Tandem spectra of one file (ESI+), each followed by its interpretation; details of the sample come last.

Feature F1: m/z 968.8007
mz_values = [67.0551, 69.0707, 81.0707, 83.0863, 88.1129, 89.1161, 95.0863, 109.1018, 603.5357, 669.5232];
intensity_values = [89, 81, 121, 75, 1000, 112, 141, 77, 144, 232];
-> Small ions: 109.1018 C8H13+, 95.0863 C7H11+, 88.1129 C5H14N+, 83.0863 C6H11+, 81.0707 C6H9+, 69.0707 C5H9+, 67.0551 C5H7+. No confident formula. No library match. It comes off at 16.1 min.

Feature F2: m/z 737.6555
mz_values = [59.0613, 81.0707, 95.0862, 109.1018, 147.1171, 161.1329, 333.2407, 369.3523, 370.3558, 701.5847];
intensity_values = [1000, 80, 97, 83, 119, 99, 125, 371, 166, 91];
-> Small ions: 161.1329 C12H17+, 147.1171 C11H15+, 109.1018 C8H13+, 95.0862 C7H11+, 81.0707 C6H9+, 59.0613 C2H7N2+. No confident formula. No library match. It comes off at 16.1 min.

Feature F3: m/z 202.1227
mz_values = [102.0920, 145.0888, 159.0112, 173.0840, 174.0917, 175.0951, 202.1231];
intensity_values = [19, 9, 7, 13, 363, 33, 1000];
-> Tentatively 6-ethoxy-2,4-dimethylquinoline, CCOc1ccc2nc(C)cc(C)c2c1 (C13H15NO, [M+H]+). It comes off at 16.2 min.
Chance of each structure for C13H15NO [M+H]+: 6-ethoxy-2,4-dimethylquinoline, CCOc1ccc2nc(C)cc(C)c2c1 0.66; other 0.34
Peak assignments: m/z 102.0920 C5H12NO+; m/z 174.0917 C11H12NO+ (loss of C2H4); m/z 202.1231 C13H16NO+ precursor

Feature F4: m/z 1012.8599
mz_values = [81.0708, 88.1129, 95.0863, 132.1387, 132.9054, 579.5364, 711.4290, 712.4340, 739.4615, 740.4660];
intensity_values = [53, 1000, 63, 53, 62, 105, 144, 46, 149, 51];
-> Small ions: 132.1387 C7H18NO+, 95.0863 C7H11+, 88.1129 C5H14N+, 81.0708 C6H9+. No confident formula. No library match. It comes off at 16.2 min.

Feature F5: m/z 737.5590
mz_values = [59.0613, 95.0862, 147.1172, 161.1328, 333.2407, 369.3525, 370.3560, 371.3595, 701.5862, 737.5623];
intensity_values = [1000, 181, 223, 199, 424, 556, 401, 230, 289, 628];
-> Neutral losses: HCl to 701.5862. Small ions: 161.1328 C12H17+, 147.1172 C11H15+, 95.0862 C7H11+, 59.0613 C2H7N2+. No confident formula. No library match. It comes off at 16.1 min.

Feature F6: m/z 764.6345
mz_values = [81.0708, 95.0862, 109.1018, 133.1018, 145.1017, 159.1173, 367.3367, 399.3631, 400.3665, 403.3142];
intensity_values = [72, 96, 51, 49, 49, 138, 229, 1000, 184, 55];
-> Small ions: 159.1173 C12H15+, 109.1018 C8H13+, 95.0862 C7H11+, 81.0708 C6H9+. No confident formula. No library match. It comes off at 16.2 min.

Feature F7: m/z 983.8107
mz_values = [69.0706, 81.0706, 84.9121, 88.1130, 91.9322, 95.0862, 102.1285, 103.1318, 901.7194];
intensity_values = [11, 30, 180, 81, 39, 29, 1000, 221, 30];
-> Small ions: 102.1285 C6H16N+, 88.1130 C5H14N+. No confident formula. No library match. It comes off at 16.1 min.

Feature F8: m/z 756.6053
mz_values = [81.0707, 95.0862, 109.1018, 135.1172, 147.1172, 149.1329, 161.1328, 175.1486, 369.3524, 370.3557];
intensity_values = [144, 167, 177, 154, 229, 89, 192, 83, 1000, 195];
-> Small ions: 161.1328 C12H17+, 149.1329 C11H17+, 147.1172 C11H15+, 135.1172 C10H15+, 109.1018 C8H13+, 95.0862 C7H11+, 81.0707 C6H9+. No confident formula. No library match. It comes off at 16.1 min.

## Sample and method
Source: Homo sapiens
Acquired on: Q-Exactive
Preparation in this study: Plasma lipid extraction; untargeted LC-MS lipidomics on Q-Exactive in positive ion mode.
Method: positive mode LC-MS, Q-Exactive
Clinical group: early-stage lung cancer
Material: plasma
Dataset: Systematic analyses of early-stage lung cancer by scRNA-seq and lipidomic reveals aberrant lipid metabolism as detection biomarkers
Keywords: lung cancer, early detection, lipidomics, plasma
